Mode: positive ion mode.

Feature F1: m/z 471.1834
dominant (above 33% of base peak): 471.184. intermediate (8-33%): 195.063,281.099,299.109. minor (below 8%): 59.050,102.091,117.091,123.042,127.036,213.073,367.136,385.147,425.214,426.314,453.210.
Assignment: [M+Na]+ of C20H32O11, probably CC(O)CC(=O)OC(C)CC(=O)OC(C)CC(=O)OC(C)CC(=O)OC(C)CC(=O)O. Likely class: Carboxylic acids and derivatives. Observed at 210 s.
Assigned peaks: 471.184 = C20H32NaO11+ precursor | 385.147 = C16H26NaO9+ (C4H6O2 lost) | 367.136 = C16H24NaO8+ | 299.109 = C12H20NaO7+ | 281.099 = C12H18NaO6+ | 213.073 = C8H14NaO5+ | 195.063 = C8H12NaO4+ | 127.036 = C4H8NaO3+ | 123.042 = C5H8NaO2+ | 117.091 = C6H13O2+ | 59.050 = C3H7O+
Possible structures for C20H32O11 [M+Na]+ (probability): 0.77 CC(O)CC(=O)OC(C)CC(=O)OC(C)CC(=O)OC(C)CC(=O)OC(C)CC(=O)O | 0.23 other

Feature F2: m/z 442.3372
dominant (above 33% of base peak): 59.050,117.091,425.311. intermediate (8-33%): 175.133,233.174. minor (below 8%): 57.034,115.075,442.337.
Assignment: [M+NH4]+ of C21H44O8, probably PPG (7), CC(O)COC(C)COC(C)COC(C)COC(C)COC(C)COC(C)CO. Likely class: Organooxygen compounds. Observed at 212 s.
Assigned peaks: 442.337 = C21H48NO8+ precursor | 425.311 = C21H45O8+ (NH3 lost) | 233.174 = C12H25O4+ | 175.133 = C9H19O3+ | 117.091 = C6H13O2+ | 59.050 = C3H7O+ | 57.034 = C3H5O+
Possible structures for C21H44O8 [M+NH4]+ (probability): 0.84 PPG (7), CC(O)COC(C)COC(C)COC(C)COC(C)COC(C)COC(C)CO | 0.03 CC(O)COCC(C)OCC(C)OCC(C)OCC(C)OCC(C)OCC(C)O | 0.13 other

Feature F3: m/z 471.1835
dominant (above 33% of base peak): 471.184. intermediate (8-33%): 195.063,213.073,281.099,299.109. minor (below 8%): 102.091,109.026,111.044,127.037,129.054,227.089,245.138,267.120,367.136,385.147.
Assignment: [M+Na]+ of C20H32O11, probably CC(O)CC(=O)OC(C)CC(=O)OC(C)CC(=O)OC(C)CC(=O)OC(C)CC(=O)O. Likely class: Carboxylic acids and derivatives. Observed at 214 s.
Assigned peaks: 471.184 = C20H32NaO11+ precursor | 385.147 = C16H26NaO9+ (C4H6O2 lost) | 367.136 = C16H24NaO8+ | 299.109 = C12H20NaO7+ | 281.099 = C12H18NaO6+ | 267.120 = C12H20NaO5+ | 227.089 = C9H16NaO5+ | 213.073 = C8H14NaO5+ | 195.063 = C8H12NaO4+ | 111.044 = C6H7O2+
Possible structures for C20H32O11 [M+Na]+ (probability): 0.78 CC(O)CC(=O)OC(C)CC(=O)OC(C)CC(=O)OC(C)CC(=O)OC(C)CC(=O)O | 0.22 other

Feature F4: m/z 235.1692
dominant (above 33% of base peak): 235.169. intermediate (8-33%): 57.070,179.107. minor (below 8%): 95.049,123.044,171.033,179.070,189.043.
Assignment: [M+H]+ of C15H22O2, probably 3,5-Ditert-butyl-4-hydroxybenzaldehyde, CC(C)(C)c1cc(C=O)cc(C(C)(C)C)c1O. Observed at 215 s.
Assigned peaks: 235.169 = C15H23O2+ precursor | 179.107 = C11H15O2+ from *c1cc(C=O)cc(C(C)(C)C)c1O | 123.044 = C7H7O2+ | 57.070 = C4H9+ from *C(C)(C)C
Possible structures for C15H22O2 [M+H]+ (probability): 0.76 3,5-Ditert-butyl-4-hydroxybenzaldehyde, CC(C)(C)c1cc(C=O)cc(C(C)(C)C)c1O | 0.06 3,5-Di-tert-butylsalicylaldehyde, CC(C)(C)c1cc(C=O)c(O)c(C(C)(C)C)c1 | 0.18 other

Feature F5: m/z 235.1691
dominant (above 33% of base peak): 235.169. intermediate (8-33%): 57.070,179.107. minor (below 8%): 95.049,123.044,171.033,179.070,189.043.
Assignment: [M+H]+ of C15H22O2, probably 3,5-Ditert-butyl-4-hydroxybenzaldehyde, CC(C)(C)c1cc(C=O)cc(C(C)(C)C)c1O. Observed at 220 s.
Assigned peaks: 235.169 = C15H23O2+ precursor | 179.107 = C11H15O2+ from *c1cc(C=O)cc(C(C)(C)C)c1O | 123.044 = C7H7O2+ | 57.070 = C4H9+ from *C(C)(C)C
Possible structures for C15H22O2 [M+H]+ (probability): 0.76 3,5-Ditert-butyl-4-hydroxybenzaldehyde, CC(C)(C)c1cc(C=O)cc(C(C)(C)C)c1O | 0.06 3,5-Di-tert-butylsalicylaldehyde, CC(C)(C)c1cc(C=O)c(O)c(C(C)(C)C)c1 | 0.18 other

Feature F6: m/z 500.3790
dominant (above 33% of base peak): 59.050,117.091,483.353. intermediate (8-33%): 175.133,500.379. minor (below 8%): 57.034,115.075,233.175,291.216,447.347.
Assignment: [M+NH4]+ of C24H50O9, probably PPG (8), CC(O)COC(C)COC(C)COC(C)COC(C)COC(C)COC(C)COC(C)CO. Observed at 230 s.
Assigned peaks: 500.379 = C24H54NO9+ precursor | 483.353 = C24H51O9+ (NH3 lost) | 233.175 = C12H25O4+ | 175.133 = C9H19O3+ | 117.091 = C6H13O2+ | 59.050 = C3H7O+ | 57.034 = C3H5O+
Possible structures for C24H50O9 [M+NH4]+ (probability): 0.71 PPG (8), CC(O)COC(C)COC(C)COC(C)COC(C)COC(C)COC(C)COC(C)CO | 0.06 CC(O)COC(C)COC(C)COC(C)COCC(C)OCC(C)OCC(C)OCC(C)O | 0.23 other

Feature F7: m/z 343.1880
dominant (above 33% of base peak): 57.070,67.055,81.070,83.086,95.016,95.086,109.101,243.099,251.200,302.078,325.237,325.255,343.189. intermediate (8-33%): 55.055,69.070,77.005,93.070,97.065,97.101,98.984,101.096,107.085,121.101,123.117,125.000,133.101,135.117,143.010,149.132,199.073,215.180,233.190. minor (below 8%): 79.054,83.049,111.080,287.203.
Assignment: Best ion formula, uncertain: C14H32O7P+. Observed at 231 s.
Assigned peaks: 343.189 = C14H32O7P+ precursor | 243.099 = C8H20O6P+ | 199.073 = C6H16O5P+ | 149.132 = C11H17+ | 143.010 = C2H8O5P+ | 135.117 = C10H15+ | 133.101 = C10H13+ | 125.000 = C2H6O4P+ | 123.117 = C9H15+ | 121.101 = C9H13+ | 111.080 = C7H11O+ | 109.101 = C8H13+ | 107.085 = C8H11+ | 101.096 = C6H13O+ | 98.984 = H4O4P+ | 97.101 = C7H13+ | 97.065 = C6H9O+ | 95.086 = C7H11+ | 93.070 = C7H9+ | 83.086 = C6H11+ | 83.049 = C5H7O+ | 81.070 = C6H9+ | 79.054 = C6H7+ | 69.070 = C5H9+ | 67.055 = C5H7+ | 57.070 = C4H9+ | 55.055 = C4H7+
Possible structures for C14H31O7P [M+H]+ (probability): 0.30 bis(2-butoxyethyl) 2-hydroxyethyl phosphate, CCCCOCCOP(=O)(OCCO)OCCOCCCC | 0.03 CCCCOCCOCCOP(=O)(O)OCCOCCCC (in silico) | 0.67 other

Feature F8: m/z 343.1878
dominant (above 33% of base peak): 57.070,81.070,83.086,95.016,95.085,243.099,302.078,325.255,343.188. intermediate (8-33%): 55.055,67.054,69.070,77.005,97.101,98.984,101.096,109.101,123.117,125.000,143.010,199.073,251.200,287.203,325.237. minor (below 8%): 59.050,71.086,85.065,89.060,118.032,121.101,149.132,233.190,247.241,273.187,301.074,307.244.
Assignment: Best ion formula, uncertain: C14H32O7P+. Observed at 236 s.
Assigned peaks: 343.188 = C14H32O7P+ precursor | 243.099 = C8H20O6P+ | 199.073 = C6H16O5P+ | 149.132 = C11H17+ | 143.010 = C2H8O5P+ | 125.000 = C2H6O4P+ | 123.117 = C9H15+ | 121.101 = C9H13+ | 109.101 = C8H13+ | 101.096 = C6H13O+ | 98.984 = H4O4P+ | 97.101 = C7H13+ | 95.085 = C7H11+ | 89.060 = C4H9O2+ | 85.065 = C5H9O+ | 83.086 = C6H11+ | 81.070 = C6H9+ | 71.086 = C5H11+ | 69.070 = C5H9+ | 67.054 = C5H7+ | 59.050 = C3H7O+ | 57.070 = C4H9+ | 55.055 = C4H7+
Possible structures for C14H31O7P [M+H]+ (probability): 0.30 bis(2-butoxyethyl) 2-hydroxyethyl phosphate, CCCCOCCOP(=O)(OCCO)OCCOCCCC | 0.03 CCCCOCCOCCOP(=O)(O)OCCOCCCC (in silico) | 0.67 other

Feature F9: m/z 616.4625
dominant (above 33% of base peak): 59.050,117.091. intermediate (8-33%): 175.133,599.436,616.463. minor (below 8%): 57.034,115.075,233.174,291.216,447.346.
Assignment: [M+NH4]+ of C30H62O11, probably PPG (10), CC(O)COC(C)COC(C)COC(C)COC(C)COC(C)COC(C)COC(C)COC(C)COC(C)CO. Observed at 267 s.
Assigned peaks: 616.463 = C30H66NO11+ precursor | 599.436 = C30H63O11+ (NH3 lost) | 233.174 = C12H25O4+ | 175.133 = C9H19O3+ | 117.091 = C6H13O2+ | 115.075 = C6H11O2+ | 59.050 = C3H7O+ | 57.034 = C3H5O+
Possible structures for C30H62O11 [M+NH4]+ (probability): 0.81 PPG (10), CC(O)COC(C)COC(C)COC(C)COC(C)COC(C)COC(C)COC(C)COC(C)COC(C)CO | 0.06 CC(O)COC(C)COC(C)COC(C)COC(C)COCC(C)OCC(C)OCC(C)OCC(C)OCC(C)O | 0.13 other

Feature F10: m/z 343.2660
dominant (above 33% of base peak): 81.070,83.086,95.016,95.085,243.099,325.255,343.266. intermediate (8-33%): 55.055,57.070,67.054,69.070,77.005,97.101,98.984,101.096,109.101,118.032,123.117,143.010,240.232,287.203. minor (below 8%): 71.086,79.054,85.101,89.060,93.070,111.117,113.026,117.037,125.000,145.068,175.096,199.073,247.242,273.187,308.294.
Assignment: Best ion formula, uncertain: C20H39O2S+. Observed at 277 s.
Assigned peaks: 343.266 = C20H39O2S+ precursor | 325.255 = C20H37OS+ (H2O lost) | 287.203 = C16H31O2S+ (C4H8 lost) | 123.117 = C9H15+ | 117.037 = C5H9OS+ | 109.101 = C8H13+ | 101.096 = C6H13O+ | 97.101 = C7H13+ | 95.085 = C7H11+ | 95.016 = C2H7O2S+ | 83.086 = C6H11+ | 81.070 = C6H9+ | 77.005 = C2H5OS+ | 71.086 = C5H11+ | 69.070 = C5H9+ | 67.054 = C5H7+ | 57.070 = C4H9+ | 55.055 = C4H7+
Possible structures for C20H38O2S [M+H]+ (probability): 0.16 CCCCCC=CCC=CCCCCCCCCS(=O)CCO (in silico) | 0.84 other

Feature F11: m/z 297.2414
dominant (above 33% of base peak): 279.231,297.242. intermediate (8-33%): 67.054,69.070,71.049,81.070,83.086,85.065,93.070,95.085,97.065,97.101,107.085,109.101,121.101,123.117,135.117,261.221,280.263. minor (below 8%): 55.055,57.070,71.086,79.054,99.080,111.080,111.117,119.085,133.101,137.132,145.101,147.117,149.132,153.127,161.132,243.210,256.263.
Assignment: Tentatively the lipid FA 18:2;O (C18H32O3, [M+H]+). Observed at 291 s.
Assigned peaks: 297.242 = C18H33O3+ precursor | 279.231 = C18H31O2+ (H2O lost) | 261.221 = C18H29O+ (2 H2O lost) | 161.132 = C12H17+ | 149.132 = C11H17+ | 147.117 = C11H15+ | 135.117 = C10H15+ | 123.117 = C9H15+ | 121.101 = C9H13+ | 109.101 = C8H13+ | 107.085 = C8H11+ | 99.080 = C6H11O+ | 97.101 = C7H13+ | 97.065 = C6H9O+ | 95.085 = C7H11+ | 93.070 = C7H9+ | 85.065 = C5H9O+ | 83.086 = C6H11+ | 81.070 = C6H9+ | 79.054 = C6H7+ | 71.086 = C5H11+ | 71.049 = C4H7O+ | 69.070 = C5H9+ | 67.054 = C5H7+ | 57.070 = C4H9+ | 55.055 = C4H7+

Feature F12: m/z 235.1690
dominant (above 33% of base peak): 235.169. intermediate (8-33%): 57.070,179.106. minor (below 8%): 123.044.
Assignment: Tentatively 3,5-Ditert-butyl-4-hydroxybenzaldehyde, CC(C)(C)c1cc(C=O)cc(C(C)(C)C)c1O or a related isomer (C15H22O2, [M+H]+). Observed at 310 s.
Assigned peaks: 235.169 = C15H23O2+ precursor | 179.106 = C11H15O2+ (C4H8 lost) | 123.044 = C7H7O2+ | 57.070 = C4H9+
Possible structures for C15H22O2 [M+H]+ (probability): 0.44 3,5-Ditert-butyl-4-hydroxybenzaldehyde, CC(C)(C)c1cc(C=O)cc(C(C)(C)C)c1O | 0.06 3,5-Di-tert-butylsalicylaldehyde, CC(C)(C)c1cc(C=O)c(O)c(C(C)(C)C)c1 | 0.50 other

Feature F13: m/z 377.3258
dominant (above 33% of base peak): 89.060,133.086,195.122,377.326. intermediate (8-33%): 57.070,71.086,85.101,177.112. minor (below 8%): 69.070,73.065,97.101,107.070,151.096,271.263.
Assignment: Tentatively 2-[2-[2-(2-tridecoxyethoxy)ethoxy]ethoxy]ethanol, CCCCCCCCCCCCCOCCOCCOCCOCCO or a related isomer (C21H44O5, [M+H]+). Likely class: Organooxygen compounds. Observed at 337 s.
Assigned peaks: 377.326 = C21H45O5+ precursor | 195.122 = C8H19O5+ | 151.096 = C6H15O4+ | 107.070 = C4H11O3+ | 85.101 = C6H13+ | 71.086 = C5H11+ | 57.070 = C4H9+
Possible structures for C21H44O5 [M+H]+ (probability): 0.58 2-[2-[2-(2-tridecoxyethoxy)ethoxy]ethoxy]ethanol, CCCCCCCCCCCCCOCCOCCOCCOCCO | 0.42 other

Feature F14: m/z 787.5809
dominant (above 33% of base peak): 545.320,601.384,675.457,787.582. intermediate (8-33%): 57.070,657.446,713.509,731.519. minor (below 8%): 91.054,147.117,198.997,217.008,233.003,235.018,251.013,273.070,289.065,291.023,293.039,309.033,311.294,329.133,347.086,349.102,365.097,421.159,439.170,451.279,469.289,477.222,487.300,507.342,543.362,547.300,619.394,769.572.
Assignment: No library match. No formula scored well. Mass differences fit H2O to 769.572, C4H8 to 731.519. By mass alone: 147.117 C11H15+, 57.070 C4H9+. Observed at 357 s.

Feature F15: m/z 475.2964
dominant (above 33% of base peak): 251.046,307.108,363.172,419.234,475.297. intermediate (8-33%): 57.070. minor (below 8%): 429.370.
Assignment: [M+H]+ of C28H43O4P; best candidate, uncertain: bis(2,4-ditert-butylphenyl) hydrogen phosphate, CC(C)(C)c1ccc(OP(=O)(O)Oc2ccc(C(C)(C)C)cc2C(C)(C)C)c(C(C)(C)C)c1. Observed at 357 s.
Assigned peaks: 475.297 = C28H44O4P+ precursor | 419.234 = C24H36O4P+ (C4H8 lost) | 363.172 = C20H28O4P+ | 307.108 = C16H20O4P+ | 251.046 = C12H12O4P+ | 57.070 = C4H9+
Possible structures for C28H43O4P [M+H]+ (probability): 0.59 bis(2,4-ditert-butylphenyl) hydrogen phosphate, CC(C)(C)c1ccc(OP(=O)(O)Oc2ccc(C(C)(C)C)cc2C(C)(C)C)c(C(C)(C)C)c1 | 0.41 other

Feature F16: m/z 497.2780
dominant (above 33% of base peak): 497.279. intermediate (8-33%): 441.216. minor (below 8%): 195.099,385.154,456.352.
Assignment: [M+Na]+ of C28H43O4P; best candidate, uncertain: bis(2,4-ditert-butylphenyl) hydrogen phosphate, CC(C)(C)c1ccc(OP(=O)(O)Oc2ccc(C(C)(C)C)cc2C(C)(C)C)c(C(C)(C)C)c1. This ion alone may not settle the call. Observed at 360 s.
Assigned peaks: 497.279 = C28H43NaO4P+ precursor | 441.216 = C24H35NaO4P+ (C4H8 lost) | 385.154 = C20H27NaO4P+

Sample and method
Acquired on: Q-Exactive
Run type: blank
Dataset: Methylobacter Natural Product Discovery
